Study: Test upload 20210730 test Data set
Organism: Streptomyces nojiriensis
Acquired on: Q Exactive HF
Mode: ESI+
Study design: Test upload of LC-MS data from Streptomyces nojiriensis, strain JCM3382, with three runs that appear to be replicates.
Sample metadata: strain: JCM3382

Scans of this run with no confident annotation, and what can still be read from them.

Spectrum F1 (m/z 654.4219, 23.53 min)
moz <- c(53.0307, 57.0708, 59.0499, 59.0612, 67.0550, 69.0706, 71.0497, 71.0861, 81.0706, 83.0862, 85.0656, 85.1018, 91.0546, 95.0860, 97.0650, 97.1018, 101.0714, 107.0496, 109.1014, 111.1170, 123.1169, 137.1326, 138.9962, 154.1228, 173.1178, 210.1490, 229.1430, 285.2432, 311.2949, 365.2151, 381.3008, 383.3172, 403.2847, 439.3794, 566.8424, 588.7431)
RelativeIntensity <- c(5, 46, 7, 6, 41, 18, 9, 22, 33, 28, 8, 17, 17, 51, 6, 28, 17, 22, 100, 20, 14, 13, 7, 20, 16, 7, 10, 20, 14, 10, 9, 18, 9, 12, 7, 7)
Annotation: Small ions: 173.1178 C9H17O3+, 154.1228 C9H16NO+, 137.1326 C10H17+, 123.1169 C9H15+, 111.1170 C8H15+, 109.1014 C8H13+, 107.0496 C7H7O+, 101.0714 C4H9N2O+, 97.1018 C7H13+, 97.0650 C6H9O+, 95.0860 C7H11+, 91.0546 C7H7+, 85.1018 C6H13+, 83.0862 C6H11+, 71.0861 C5H11+, 71.0497 C4H7O+. Often a marker: 91.0546 (benzyl or tropylium); isomers are possible.

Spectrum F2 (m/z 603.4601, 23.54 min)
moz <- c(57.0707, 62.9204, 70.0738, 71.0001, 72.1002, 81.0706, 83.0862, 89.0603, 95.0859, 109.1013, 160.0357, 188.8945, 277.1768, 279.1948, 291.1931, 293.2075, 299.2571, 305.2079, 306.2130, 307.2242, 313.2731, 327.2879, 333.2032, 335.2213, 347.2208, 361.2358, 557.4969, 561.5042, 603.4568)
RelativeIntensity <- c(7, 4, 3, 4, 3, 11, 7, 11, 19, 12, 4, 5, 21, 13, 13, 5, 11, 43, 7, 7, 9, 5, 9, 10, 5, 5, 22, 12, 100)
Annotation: Small ions: 109.1013 C8H13+, 95.0859 C7H11+, 89.0603 C4H9O2+, 83.0862 C6H11+. Often a marker: 89.0603 (polyethylene glycol unit); isomers are possible.

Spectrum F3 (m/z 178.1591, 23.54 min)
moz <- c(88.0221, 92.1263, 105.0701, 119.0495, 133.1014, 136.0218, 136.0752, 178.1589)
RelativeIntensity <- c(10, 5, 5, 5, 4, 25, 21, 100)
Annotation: Mass differences fit C2H7N to 133.1014. Small ions: 133.1014 C10H13+, 105.0701 C8H9+.
